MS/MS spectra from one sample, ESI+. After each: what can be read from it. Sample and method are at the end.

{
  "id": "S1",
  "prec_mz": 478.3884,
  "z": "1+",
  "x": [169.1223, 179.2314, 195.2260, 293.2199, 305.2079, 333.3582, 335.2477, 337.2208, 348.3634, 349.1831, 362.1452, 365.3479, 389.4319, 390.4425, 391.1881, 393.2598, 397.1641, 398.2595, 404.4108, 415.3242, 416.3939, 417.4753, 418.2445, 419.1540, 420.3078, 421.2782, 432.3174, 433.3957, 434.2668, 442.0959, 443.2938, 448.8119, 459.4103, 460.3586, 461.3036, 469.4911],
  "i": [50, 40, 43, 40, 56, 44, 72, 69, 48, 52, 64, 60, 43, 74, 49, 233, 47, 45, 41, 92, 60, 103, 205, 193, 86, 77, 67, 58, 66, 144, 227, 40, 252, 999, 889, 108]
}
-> Tentative composition C29H52NO4+. This scan alone may not settle the call. Much of the strong signal is not assigned to this ion. tR 1952 s.

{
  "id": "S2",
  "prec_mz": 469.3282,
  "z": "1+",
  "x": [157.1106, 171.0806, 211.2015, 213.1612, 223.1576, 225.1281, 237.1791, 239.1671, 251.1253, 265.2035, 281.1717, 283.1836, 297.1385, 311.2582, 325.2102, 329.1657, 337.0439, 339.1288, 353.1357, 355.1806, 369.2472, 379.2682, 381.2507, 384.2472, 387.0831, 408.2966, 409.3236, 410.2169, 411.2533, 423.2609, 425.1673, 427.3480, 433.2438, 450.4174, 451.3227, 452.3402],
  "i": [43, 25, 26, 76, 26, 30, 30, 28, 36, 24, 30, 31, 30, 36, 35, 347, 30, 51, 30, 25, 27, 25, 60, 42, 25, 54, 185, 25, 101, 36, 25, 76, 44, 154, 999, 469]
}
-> Tentative composition C28H46NaO4+. Another ion of the same compound would help confirm this. tR 1957 s.

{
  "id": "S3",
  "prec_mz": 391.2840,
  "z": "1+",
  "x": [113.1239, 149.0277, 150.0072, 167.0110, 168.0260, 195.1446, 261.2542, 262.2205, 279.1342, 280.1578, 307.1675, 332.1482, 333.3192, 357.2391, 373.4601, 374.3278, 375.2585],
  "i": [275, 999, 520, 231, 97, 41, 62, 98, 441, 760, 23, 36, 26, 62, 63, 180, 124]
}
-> Tentative composition C24H39O4+. Much of the strong signal is not assigned to this ion. tR 1963 s.

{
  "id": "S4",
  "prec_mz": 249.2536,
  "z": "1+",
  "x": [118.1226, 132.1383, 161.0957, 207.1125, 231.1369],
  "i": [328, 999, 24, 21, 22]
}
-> Small ions: 132.1383 C7H18NO+, 118.1226 C6H16NO+. tR 1964 s.

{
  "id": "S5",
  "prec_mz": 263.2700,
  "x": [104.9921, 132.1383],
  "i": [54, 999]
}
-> Tentative composition C14H35N2O2+. tR 1974 s.
Assigned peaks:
132.1383 C7H18NO+

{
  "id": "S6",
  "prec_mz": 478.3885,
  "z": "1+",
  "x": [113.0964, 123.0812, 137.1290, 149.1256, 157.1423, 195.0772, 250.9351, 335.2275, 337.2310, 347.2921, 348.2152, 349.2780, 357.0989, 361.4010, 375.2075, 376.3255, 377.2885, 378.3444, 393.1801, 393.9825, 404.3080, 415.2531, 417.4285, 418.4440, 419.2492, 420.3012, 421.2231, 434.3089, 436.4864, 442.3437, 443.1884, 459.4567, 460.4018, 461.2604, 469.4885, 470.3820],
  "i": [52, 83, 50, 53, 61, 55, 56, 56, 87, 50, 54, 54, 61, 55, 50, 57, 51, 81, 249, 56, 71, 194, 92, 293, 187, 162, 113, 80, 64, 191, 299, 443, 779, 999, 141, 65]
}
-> Tentative composition C29H52NO4+. Much of the strong signal is not assigned to this ion. tR 1978 s.

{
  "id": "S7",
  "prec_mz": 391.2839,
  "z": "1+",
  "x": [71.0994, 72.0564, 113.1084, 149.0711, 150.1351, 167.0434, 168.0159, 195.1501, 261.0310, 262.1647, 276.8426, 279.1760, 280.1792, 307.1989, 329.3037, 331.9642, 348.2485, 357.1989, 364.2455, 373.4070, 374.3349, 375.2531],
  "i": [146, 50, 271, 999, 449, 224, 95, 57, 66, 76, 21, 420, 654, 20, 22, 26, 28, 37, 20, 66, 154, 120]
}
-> The ion is C24H39O4+. This scan alone may not settle the call. Much of the strong signal is not assigned to this ion. tR 1988 s.

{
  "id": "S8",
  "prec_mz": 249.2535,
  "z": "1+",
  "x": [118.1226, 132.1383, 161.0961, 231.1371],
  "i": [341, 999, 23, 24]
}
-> Small ions: 132.1383 C7H18NO+, 118.1226 C6H16NO+. tR 1989 s.

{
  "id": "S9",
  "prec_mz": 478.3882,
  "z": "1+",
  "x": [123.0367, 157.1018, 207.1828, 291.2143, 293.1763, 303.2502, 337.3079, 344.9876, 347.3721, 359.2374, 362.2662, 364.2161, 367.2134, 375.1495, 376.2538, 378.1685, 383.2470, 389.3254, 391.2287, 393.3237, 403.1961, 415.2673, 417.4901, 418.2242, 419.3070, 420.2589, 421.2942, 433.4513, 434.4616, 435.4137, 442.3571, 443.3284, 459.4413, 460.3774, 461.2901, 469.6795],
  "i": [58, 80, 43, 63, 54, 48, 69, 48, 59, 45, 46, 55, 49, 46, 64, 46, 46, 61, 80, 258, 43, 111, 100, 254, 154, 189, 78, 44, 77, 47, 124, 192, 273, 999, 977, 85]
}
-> Tentative composition C29H52NO4+. tR 2002 s.

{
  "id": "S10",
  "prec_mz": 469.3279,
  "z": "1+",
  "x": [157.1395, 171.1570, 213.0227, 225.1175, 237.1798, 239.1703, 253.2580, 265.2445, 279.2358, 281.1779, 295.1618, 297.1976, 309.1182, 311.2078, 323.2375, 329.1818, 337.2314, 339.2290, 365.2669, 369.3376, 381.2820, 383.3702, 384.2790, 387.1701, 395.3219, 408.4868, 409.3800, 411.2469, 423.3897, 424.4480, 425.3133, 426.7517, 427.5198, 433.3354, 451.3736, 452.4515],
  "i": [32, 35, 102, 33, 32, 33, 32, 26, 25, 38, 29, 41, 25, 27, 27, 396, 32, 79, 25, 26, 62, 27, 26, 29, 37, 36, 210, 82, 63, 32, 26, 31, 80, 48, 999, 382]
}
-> Tentative composition C28H46NaO4+. Another ion of the same compound would help confirm this. tR 2003 s.

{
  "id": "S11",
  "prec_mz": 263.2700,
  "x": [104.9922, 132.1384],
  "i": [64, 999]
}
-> Tentative composition C14H35N2O2+. tR 2011 s.
Assigned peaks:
132.1384 C7H18NO+

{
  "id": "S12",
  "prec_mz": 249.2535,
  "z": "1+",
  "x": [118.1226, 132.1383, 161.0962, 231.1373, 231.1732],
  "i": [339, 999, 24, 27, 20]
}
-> Small ions: 132.1383 C7H18NO+, 118.1226 C6H16NO+. tR 2015 s.

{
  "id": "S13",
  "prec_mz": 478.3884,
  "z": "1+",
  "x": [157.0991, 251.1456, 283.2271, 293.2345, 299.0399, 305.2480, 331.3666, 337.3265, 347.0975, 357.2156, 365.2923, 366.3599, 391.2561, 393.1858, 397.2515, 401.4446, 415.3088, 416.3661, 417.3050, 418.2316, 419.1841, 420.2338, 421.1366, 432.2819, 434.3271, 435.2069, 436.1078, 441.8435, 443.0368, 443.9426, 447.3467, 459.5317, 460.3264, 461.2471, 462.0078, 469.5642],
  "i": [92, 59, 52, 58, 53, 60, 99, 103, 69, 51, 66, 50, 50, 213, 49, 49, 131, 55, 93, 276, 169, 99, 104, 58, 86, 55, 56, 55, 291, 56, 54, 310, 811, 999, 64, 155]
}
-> Tentative composition C29H52NO4+. Much of the strong signal is not assigned to this ion. tR 2027 s.

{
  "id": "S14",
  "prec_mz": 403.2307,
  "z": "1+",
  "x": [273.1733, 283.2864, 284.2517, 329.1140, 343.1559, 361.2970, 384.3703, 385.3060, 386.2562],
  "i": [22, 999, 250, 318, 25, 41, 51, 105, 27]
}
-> Tentative composition C20H35O8+. This scan alone may not settle the call. Much of the strong signal is not assigned to this ion. tR 2033 s.

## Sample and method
Acquired on: LTQ Velos ETD
Sample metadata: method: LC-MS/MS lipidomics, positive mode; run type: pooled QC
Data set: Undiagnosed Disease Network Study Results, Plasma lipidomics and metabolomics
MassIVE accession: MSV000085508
